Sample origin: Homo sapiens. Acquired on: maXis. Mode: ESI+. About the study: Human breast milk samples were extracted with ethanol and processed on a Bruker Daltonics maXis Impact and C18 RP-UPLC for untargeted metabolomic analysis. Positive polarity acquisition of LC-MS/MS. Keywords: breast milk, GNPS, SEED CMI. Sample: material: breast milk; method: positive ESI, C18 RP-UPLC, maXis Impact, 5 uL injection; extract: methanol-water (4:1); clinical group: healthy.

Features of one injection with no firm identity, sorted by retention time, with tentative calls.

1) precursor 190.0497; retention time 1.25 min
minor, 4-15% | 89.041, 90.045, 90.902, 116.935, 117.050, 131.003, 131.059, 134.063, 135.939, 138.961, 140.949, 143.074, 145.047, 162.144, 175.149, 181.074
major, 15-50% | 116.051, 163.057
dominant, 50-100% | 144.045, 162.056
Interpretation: Composition C10H8NO3+; not identified further. This scan alone may not settle the call.

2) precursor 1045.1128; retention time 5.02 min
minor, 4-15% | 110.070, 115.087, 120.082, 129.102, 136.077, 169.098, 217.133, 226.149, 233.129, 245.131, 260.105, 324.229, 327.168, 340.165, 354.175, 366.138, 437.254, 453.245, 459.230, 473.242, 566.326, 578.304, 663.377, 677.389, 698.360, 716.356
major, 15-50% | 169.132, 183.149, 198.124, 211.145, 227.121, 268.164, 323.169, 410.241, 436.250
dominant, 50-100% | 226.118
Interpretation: By mass alone: 115.087 C5H11N2O+, 110.070 C5H8N3+.

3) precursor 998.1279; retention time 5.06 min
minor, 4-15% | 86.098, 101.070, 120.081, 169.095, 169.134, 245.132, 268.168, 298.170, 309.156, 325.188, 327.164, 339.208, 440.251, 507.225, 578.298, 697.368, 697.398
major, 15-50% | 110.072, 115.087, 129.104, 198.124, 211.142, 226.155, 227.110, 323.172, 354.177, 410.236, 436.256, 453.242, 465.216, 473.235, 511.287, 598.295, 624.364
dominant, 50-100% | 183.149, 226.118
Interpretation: By mass alone: 169.134 C9H17N2O+, 120.081 C8H10N+, 115.087 C5H11N2O+.

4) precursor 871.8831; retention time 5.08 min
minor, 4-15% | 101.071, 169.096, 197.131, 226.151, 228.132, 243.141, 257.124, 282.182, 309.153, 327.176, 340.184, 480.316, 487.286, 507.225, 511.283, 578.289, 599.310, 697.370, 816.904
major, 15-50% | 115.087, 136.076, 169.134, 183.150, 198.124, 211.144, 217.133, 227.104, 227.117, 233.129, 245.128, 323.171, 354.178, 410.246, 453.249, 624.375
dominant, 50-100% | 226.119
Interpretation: By mass alone: 169.134 C9H17N2O+, 136.076 C8H10NO+, 115.087 C5H11N2O+, 101.071 C4H9N2O+.

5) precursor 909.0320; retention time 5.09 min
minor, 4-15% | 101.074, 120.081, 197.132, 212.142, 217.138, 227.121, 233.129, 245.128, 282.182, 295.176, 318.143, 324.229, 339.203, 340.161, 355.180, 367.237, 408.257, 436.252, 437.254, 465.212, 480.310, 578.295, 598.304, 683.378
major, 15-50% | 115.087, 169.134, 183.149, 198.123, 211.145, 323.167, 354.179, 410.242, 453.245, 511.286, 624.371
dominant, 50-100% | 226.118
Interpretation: By mass alone: 169.134 C9H17N2O+, 120.081 C8H10N+, 115.087 C5H11N2O+.

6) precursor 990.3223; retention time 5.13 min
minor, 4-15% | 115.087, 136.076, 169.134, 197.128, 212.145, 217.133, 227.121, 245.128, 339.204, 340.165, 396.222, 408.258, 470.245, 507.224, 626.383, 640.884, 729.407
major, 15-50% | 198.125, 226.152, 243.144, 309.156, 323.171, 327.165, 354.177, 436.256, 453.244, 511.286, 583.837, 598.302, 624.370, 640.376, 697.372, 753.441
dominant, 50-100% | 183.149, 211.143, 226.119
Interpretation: By mass alone: 136.076 C8H10NO+, 115.087 C5H11N2O+.

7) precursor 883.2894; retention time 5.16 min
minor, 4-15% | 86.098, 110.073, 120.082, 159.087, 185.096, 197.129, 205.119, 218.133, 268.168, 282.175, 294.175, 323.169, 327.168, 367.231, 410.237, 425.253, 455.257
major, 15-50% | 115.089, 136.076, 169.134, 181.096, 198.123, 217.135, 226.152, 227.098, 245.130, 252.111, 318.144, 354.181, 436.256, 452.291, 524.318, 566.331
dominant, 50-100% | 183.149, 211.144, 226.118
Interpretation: By mass alone: 169.134 C9H17N2O+, 136.076 C8H10NO+.

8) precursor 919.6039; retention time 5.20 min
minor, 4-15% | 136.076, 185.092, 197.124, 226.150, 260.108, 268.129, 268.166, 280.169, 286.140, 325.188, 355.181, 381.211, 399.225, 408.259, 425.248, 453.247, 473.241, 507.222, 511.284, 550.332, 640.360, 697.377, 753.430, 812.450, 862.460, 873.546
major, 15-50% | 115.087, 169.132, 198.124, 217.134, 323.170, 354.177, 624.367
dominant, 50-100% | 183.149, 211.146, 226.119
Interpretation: By mass alone: 136.076 C8H10NO+, 115.087 C5H11N2O+.

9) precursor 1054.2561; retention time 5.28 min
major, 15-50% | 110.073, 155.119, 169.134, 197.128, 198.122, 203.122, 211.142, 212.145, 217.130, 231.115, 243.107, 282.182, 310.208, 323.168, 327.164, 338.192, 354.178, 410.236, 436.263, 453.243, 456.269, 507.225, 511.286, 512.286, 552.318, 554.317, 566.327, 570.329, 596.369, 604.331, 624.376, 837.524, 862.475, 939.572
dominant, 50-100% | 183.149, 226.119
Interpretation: By mass alone: 169.134 C9H17N2O+, 155.119 C8H15N2O+.

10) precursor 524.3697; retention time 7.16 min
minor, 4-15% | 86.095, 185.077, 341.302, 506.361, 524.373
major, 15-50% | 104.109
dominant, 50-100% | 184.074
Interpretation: Composition C26H55NO7P+; not identified further. This scan alone may not settle the call.
Assigned peaks: 524.373 precursor | 506.361 C26H53NO6P+ | 184.074 C5H15NO4P+

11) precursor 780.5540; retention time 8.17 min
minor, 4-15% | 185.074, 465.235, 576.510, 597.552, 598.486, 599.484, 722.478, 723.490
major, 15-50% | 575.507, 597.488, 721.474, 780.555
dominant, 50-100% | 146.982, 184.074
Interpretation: Best ion formula, uncertain: C42H80NNaO8P+. Class: Glycerophospholipids.
Assigned peaks: 780.555 precursor | 723.490 C39H73NaO8P+ | 721.474 C39H71NaO8P+ | 575.507 C40H65NO+• | 465.235 C23H39NaO6P+ | 146.982 C2H5NaO4P+

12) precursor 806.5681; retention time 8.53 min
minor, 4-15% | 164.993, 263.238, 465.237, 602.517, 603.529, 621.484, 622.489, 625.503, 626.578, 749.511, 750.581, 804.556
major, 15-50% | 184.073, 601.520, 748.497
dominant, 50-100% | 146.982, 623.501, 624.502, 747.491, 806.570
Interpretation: Best ion formula, uncertain: C44H82NNaO8P+. Class: Glycerophospholipids.
Assigned peaks: 806.570 precursor | 749.511 C41H75NaO8P+ | 748.497 C41H74NaO8P+• | 747.491 C41H73NaO8P+ | 601.520 C39H69O4+ | 465.237 C23H39NaO6P+ | 263.238 C18H31O+ | 164.993 C2H7NaO5P+ | 146.982 C2H5NaO4P+

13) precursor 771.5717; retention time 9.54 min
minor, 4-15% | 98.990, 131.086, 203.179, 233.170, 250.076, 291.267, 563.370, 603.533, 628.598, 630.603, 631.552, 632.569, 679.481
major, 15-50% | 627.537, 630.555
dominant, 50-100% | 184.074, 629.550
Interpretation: Best ion formula, uncertain: C43H81NO8P+. Class: Glycerophospholipids. The selected precursor is its M+1 isotope peak.

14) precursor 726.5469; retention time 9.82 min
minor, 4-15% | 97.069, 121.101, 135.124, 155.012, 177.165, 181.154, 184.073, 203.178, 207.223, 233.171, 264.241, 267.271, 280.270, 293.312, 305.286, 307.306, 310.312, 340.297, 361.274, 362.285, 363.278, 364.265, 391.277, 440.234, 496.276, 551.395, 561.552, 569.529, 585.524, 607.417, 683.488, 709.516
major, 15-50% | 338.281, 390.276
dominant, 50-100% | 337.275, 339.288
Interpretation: Composition C41H77NO7P+; not identified further. Class: Glycerophospholipids. This scan alone may not settle the call.
Assigned peaks: 709.516 C41H74O7P+ | 585.524 C39H69O3+ | 569.529 C39H69O2+ | 390.276 C20H41NO4P+ | 364.265 C25H34NO+ | 362.285 C26H36N+ | 361.274 C23H37O3+ | 339.288 C21H39O3+ | 337.275 C21H37O3+ | 184.073 C5H15NO4P+ | 121.101 C9H13+

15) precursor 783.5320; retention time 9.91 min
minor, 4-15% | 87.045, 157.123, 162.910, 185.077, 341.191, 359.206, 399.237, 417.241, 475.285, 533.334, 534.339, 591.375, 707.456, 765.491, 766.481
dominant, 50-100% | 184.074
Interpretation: Tentatively the lipid PC 34:6;O (C42H72NO9P, [M+NH4]+). This scan alone may not settle the call.
Assigned peaks: 591.375 C29H56N2O8P+ | 533.334 C26H50N2O7P+ | 184.074 C5H15NO4P+ | 157.123 C9H17O2+

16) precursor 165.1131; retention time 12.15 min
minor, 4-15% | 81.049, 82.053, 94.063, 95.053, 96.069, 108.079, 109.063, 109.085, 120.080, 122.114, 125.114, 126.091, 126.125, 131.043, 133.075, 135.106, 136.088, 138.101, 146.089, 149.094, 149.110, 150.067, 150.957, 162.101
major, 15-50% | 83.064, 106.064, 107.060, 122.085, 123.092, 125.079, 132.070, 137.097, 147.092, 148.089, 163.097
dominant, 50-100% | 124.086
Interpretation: Best ion formula, uncertain: C8H13N4+.
